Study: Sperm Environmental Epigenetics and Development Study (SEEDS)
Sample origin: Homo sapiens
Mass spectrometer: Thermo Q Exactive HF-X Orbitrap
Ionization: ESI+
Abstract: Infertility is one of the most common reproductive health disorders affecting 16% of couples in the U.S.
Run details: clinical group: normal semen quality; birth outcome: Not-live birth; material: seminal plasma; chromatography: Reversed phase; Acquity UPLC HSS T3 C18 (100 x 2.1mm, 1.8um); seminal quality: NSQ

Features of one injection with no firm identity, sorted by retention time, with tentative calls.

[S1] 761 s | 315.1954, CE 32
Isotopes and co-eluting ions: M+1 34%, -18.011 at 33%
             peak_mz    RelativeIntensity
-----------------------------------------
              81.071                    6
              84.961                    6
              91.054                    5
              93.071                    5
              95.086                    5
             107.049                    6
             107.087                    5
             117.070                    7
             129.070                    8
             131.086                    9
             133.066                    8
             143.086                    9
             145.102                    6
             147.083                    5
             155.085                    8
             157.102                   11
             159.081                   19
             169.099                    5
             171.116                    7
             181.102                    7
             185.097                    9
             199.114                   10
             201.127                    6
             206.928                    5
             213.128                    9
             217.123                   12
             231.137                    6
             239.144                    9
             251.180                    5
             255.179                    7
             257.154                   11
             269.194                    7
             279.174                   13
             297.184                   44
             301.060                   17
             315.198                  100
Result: Neutral losses: H2O to 297.184, 2 H2O to 279.174, CH2O2 + H2O to 251.180. By mass alone: 155.085 C12H11+, 145.102 C11H13+, 131.086 C10H11+, 129.070 C10H9+, 117.070 C9H9+, 107.049 C7H7O+, 95.086 C7H11+, 91.054 C7H7+. Formula: undetermined. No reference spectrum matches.

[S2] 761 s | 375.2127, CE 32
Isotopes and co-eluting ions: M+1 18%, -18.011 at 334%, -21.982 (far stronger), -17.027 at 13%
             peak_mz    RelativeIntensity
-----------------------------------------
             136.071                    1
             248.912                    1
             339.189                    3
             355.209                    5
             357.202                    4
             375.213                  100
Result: Tentative composition C20H32NaO5+. This scan alone may not settle the call.

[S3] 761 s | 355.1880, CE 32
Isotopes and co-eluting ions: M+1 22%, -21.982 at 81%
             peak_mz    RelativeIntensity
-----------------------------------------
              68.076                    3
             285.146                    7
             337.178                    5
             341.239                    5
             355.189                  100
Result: Tentative composition C20H28NaO4+.
Annotated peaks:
355.189 = C20H28NaO4+ precursor
337.178 = C20H26NaO3+ (H2O lost)
285.146 = C16H22NaO3+ (C4H6O lost)

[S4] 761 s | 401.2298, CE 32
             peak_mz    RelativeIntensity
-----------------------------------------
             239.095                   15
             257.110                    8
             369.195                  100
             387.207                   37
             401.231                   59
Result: Tentative composition C22H34NaO5+. This scan alone may not settle the call. Much of the strong signal is not assigned to this ion. The spectrum may be mixed.

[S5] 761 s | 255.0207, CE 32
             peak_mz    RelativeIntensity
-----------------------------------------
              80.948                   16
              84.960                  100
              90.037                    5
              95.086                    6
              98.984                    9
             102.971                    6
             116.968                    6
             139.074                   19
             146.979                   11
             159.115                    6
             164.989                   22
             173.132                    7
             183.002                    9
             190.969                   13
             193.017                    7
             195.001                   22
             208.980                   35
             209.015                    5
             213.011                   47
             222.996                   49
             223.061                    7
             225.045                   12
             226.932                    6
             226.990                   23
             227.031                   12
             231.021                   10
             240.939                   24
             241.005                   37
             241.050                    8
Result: Probably not a sample metabolite as such: calcium adduct ion, CaC6H15O6S+. The spectrum may be mixed.

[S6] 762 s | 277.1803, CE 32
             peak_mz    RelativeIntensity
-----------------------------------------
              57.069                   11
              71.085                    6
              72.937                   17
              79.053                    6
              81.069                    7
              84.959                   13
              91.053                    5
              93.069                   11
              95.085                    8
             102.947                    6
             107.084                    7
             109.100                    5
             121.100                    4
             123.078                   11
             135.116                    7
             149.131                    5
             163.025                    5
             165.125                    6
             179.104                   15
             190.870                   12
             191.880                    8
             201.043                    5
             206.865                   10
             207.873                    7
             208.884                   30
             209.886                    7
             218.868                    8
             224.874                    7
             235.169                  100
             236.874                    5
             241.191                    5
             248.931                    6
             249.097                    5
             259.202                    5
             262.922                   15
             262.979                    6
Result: Neutral losses: C2H2O to 235.169. By mass alone: 57.069 C4H9+. Formula: undetermined. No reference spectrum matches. The spectrum may be mixed.

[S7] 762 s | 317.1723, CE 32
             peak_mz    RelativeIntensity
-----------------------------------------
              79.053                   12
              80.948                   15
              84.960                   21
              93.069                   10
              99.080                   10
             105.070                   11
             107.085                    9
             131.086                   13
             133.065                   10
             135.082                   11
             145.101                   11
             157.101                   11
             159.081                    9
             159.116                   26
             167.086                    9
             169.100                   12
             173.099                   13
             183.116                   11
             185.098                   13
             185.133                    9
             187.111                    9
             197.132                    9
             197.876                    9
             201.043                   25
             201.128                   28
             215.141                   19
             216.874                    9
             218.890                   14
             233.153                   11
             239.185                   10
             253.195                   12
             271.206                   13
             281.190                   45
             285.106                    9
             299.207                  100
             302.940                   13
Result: Tentative composition C17H26NaO4+. This scan alone may not settle the call. The spectrum may be mixed.

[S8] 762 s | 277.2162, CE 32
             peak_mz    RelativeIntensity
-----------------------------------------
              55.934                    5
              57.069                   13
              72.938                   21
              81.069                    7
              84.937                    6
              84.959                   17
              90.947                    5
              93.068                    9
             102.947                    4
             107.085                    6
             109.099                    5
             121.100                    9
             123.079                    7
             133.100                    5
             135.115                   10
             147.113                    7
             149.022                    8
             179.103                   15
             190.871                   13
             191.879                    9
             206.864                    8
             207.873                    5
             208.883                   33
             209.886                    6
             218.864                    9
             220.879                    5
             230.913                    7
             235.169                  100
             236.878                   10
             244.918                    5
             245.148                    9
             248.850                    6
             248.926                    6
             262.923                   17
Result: Tentative composition C18H29O2+. The spectrum may be mixed.

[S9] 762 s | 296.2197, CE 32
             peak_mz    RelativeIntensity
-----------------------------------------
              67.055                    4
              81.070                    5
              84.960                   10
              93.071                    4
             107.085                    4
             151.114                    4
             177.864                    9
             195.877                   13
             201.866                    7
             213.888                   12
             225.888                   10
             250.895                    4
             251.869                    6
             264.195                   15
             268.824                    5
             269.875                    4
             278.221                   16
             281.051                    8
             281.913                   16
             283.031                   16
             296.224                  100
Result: Reads as inorganic or metal-containing ion. This scan alone may not settle the call. The spectrum may be mixed.

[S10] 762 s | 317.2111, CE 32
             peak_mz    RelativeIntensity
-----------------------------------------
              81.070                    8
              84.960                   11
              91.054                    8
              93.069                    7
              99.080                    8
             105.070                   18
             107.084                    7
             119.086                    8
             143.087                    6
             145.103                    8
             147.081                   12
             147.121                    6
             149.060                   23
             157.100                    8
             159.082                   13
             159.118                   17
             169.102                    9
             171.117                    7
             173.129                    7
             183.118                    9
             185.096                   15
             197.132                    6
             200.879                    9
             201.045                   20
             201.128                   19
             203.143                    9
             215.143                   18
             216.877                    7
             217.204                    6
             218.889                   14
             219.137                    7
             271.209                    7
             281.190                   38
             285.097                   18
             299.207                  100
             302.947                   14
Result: Neutral losses: 2 H2O to 281.190. By mass alone: 171.117 C13H15+, 169.102 C13H13+, 119.086 C9H11+, 105.070 C8H9+, 99.080 C6H11O+, 93.069 C7H9+, 91.054 C7H7+, 81.070 C6H9+. Formula: undetermined. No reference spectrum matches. The spectrum may be mixed.

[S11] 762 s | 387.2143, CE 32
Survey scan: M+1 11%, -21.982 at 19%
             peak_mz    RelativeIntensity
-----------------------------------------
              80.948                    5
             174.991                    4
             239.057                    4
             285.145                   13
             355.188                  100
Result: Neutral losses: CH4O to 355.188. Formula candidates: C16H36O8P+ 0.51; C21H32NaO5+ 0.11. Top candidate: [M+H]+ of C16H35O8P. If C16H36O8P+: assigned ions: 355.188 C15H32O7P+, 285.145 C11H26O6P+. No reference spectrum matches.

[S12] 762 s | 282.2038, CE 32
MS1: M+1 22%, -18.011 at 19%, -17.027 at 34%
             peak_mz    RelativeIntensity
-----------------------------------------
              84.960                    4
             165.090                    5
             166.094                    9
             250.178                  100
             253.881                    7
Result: Neutral losses: CH4O to 250.178. Formula: undetermined. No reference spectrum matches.

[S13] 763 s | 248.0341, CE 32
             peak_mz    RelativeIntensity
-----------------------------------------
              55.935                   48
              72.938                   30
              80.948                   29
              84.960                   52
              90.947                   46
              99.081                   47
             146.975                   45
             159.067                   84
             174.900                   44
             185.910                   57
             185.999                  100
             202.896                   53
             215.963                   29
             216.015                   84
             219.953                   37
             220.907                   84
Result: Reads as inorganic or metal-containing ion.

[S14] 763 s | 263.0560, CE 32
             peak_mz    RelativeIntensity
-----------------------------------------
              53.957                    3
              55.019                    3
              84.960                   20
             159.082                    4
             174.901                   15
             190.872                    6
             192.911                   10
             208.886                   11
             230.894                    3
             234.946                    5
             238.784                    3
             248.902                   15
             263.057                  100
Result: Reads as inorganic or metal-containing ion.

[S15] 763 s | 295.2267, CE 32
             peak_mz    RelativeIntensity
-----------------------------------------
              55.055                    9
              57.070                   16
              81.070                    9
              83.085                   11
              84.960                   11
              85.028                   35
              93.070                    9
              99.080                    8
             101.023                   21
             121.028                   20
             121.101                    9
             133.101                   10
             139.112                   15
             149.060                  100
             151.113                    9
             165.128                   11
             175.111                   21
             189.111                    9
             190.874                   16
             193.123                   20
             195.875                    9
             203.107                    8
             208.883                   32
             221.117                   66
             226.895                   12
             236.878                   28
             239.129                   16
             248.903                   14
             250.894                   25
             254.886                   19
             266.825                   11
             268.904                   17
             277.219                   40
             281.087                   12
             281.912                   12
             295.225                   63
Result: Ion formula C18H31O3+; adduct and structure open. The spectrum may be mixed.
